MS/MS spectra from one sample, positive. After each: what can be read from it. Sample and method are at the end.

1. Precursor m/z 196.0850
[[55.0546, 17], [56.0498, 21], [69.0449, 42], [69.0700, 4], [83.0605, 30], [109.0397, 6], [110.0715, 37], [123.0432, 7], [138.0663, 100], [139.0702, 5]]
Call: Small ions: 138.0663 C6H8N3O+, 110.0715 C5H8N3+, 83.0605 C4H7N2+, 69.0449 C3H5N2+, 56.0498 C3H6N+, 55.0546 C4H7+. Often a marker: 110.0715 (histidine immonium); isomers are possible. RT = 5.2 min

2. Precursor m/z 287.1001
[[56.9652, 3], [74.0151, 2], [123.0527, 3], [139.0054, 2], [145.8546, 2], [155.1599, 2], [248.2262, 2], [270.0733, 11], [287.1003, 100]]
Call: Tentative composition C13H16N2NaO4+. Confidence 0.72. RT = 5.2 min.
Fragment ions: 123.0527 C4H8N2NaO+; 270.0733 C13H13NNaO4+; 287.1003 C13H16N2NaO4+ (precursor)

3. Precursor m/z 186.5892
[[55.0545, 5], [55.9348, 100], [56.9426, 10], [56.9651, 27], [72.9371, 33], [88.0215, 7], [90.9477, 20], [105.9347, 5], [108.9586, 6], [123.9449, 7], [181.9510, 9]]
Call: Reads as inorganic or metal-containing ion. Confidence 0.80. RT = 5.9 min

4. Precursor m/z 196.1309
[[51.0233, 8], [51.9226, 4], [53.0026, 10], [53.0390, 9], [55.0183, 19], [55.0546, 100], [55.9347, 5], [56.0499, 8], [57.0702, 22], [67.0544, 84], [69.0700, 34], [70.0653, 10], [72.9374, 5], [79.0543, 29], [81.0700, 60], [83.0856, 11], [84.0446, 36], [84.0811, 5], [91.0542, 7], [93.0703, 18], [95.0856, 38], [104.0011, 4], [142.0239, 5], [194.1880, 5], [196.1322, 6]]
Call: Tentative composition C9H19NNaO2+. This ion alone may not settle the call. Confidence 0.88. RT = 5.9 min.
Fragment ions: 51.0233 C4H3+; 53.0026 C3HO+; 53.0390 C4H5+; 55.0183 C3H3O+; 55.0546 C4H7+; 56.0499 C3H6N+; 57.0702 C4H9+; 67.0544 C5H7+; 69.0700 C5H9+; 70.0653 C4H8N+; 79.0543 C6H7+; 81.0700 C6H9+; 83.0856 C6H11+; 84.0446 C4H6NO+; 84.0811 C5H10N+; 91.0542 C7H7+; 93.0703 C7H9+; 95.0856 C7H11+; 196.1322 C9H19NNaO2+ (precursor)

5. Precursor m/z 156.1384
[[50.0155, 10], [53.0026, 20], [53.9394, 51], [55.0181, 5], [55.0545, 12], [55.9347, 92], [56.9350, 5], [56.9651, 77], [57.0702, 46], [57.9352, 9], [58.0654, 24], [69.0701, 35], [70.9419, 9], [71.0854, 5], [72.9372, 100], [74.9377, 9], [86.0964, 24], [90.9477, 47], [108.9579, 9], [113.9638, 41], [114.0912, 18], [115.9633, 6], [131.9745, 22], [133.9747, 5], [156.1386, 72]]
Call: Ion formula C9H18NO+; adduct and structure open. This ion alone may not settle the call. Some main peaks are unassigned, so the spectrum may be mixed. RT = 5.9 min

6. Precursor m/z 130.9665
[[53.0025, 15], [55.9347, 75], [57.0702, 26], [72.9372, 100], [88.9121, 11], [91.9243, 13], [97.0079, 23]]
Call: Reads as inorganic or metal-containing ion. Confidence 0.80. RT = 6.0 min

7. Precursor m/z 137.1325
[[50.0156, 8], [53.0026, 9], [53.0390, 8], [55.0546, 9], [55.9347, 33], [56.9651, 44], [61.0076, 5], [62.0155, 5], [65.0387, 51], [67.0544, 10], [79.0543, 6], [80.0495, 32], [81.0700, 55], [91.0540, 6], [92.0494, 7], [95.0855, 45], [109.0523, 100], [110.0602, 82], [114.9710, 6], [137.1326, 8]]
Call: Ion formula C10H17+; adduct and structure open. Some main peaks are unassigned, so the spectrum may be mixed. RT = 6.4 min

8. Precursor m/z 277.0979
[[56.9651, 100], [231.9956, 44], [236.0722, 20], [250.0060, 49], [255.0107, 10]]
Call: Likely calcium adduct ion: CaC14H18N2Na+. Confidence 0.79. RT = 6.7 min

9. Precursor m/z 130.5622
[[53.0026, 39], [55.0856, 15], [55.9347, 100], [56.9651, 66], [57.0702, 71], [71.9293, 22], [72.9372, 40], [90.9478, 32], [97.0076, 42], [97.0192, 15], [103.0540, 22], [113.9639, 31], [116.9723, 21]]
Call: Reads as inorganic or metal-containing ion. Confidence 0.80. RT = 6.8 min

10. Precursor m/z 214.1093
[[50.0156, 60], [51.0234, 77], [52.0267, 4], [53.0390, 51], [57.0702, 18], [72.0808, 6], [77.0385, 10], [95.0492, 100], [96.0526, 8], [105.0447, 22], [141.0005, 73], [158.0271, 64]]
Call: Small ions: 105.0447 C6H5N2+, 95.0492 C6H7O+, 77.0385 C6H5+, 72.0808 C4H10N+, 57.0702 C4H9+, 53.0390 C4H5+, 51.0234 C4H3+. RT = 6.9 min

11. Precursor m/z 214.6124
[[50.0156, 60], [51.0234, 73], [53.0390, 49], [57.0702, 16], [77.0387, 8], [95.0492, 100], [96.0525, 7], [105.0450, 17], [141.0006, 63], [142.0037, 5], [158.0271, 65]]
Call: Unknown. RT = 6.9 min

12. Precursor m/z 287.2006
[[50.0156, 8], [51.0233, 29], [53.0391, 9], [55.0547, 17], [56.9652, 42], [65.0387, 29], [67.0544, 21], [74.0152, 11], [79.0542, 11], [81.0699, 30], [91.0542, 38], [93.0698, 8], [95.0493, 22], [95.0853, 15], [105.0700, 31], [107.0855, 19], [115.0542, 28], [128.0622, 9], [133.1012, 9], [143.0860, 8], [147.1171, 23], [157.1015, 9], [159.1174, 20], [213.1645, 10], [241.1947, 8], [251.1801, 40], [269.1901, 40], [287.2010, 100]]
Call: Ion formula C19H27O2+; adduct and structure open. Confidence 1.00. RT = 7.2 min.
Ranked candidates for C19H26O2 [M+H]+: CC12CCC3C(CC=C4CCCCC43C)C1CC(=O)C2=O (37%); CC12CCC3C(CCC4CC=CCC43C)C1C1OC1C2=O (6%); CC12CCC3C(CCC4=CCCCC43C)C1C(=O)C(=O)C2 (4%); not listed (53%)
Fragment ions: 50.0156 C4H2+•; 51.0233 C4H3+; 53.0391 C4H5+; 55.0547 C4H7+; 65.0387 C5H5+; 67.0544 C5H7+; 79.0542 C6H7+; 81.0699 C6H9+; 91.0542 C7H7+; 93.0698 C7H9+; 95.0493 C6H7O+; 95.0853 C7H11+; 105.0700 C8H9+; 107.0855 C8H11+; 115.0542 C9H7+; 128.0622 C10H8+•; 133.1012 C10H13+; 143.0860 C11H11+; 147.1171 C11H15+; 157.1015 C12H13+; 159.1174 C12H15+; 213.1645 C16H21+; 241.1947 C18H25+; 251.1801 C19H23+; 269.1901 C19H25O+; 287.2010 C19H27O2+ (precursor)

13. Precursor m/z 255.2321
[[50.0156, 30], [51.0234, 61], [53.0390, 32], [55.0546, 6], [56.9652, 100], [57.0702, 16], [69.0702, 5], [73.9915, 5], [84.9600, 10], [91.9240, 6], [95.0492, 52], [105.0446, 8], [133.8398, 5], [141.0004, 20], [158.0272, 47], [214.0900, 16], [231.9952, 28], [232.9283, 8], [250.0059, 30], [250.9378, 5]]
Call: Ion formula C16H31O2+; adduct and structure open. This scan alone may not settle the call. Some main peaks are unassigned, so the spectrum may be mixed. RT = 7.6 min

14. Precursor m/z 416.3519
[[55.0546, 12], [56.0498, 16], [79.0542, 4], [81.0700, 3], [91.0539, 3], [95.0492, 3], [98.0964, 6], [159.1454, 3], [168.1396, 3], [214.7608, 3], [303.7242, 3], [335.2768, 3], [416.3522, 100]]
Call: Tentatively Hupehenine, CC1CCC2C(C)C3CCC4C(CC5C4CC(O)C4CC(O)CCC45C)C3CN2C1 or a related isomer (C27H45NO2, [M+H]+). Confidence 0.66. RT = 7.9 min.
Ranked candidates for C27H45NO2 [M+H]+: Hupehenine, CC1CCC2C(C)C3CCC4C(CC5C4CC(O)C4CC(O)CCC45C)C3CN2C1 (33%); CC1CCC2C(C)C3CCC4C(CC5C4CCC4(O)CC(O)CCC54C)C3CN2C1 (12%); Teinemine, CC1CCC(C(C)C2C(O)CC3C4CC=C5CC(O)CCC5(C)C4CCC32C)NC1 (8%); not listed (47%)
Fragment ions: 55.0546 C4H7+; 56.0498 C3H6N+; 79.0542 C6H7+; 81.0700 C6H9+; 91.0539 C7H7+; 95.0492 C6H7O+; 98.0964 C6H12N+; 416.3522 C27H46NO2+ (precursor)

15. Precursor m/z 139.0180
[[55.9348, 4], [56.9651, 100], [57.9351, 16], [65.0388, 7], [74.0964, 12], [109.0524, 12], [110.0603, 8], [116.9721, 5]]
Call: Reads as inorganic or metal-containing ion. This scan alone may not settle the call. Confidence 0.78. RT = 8.1 min

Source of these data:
Sample origin: Homo sapiens
Mass spectrometer: Q Exactive
Study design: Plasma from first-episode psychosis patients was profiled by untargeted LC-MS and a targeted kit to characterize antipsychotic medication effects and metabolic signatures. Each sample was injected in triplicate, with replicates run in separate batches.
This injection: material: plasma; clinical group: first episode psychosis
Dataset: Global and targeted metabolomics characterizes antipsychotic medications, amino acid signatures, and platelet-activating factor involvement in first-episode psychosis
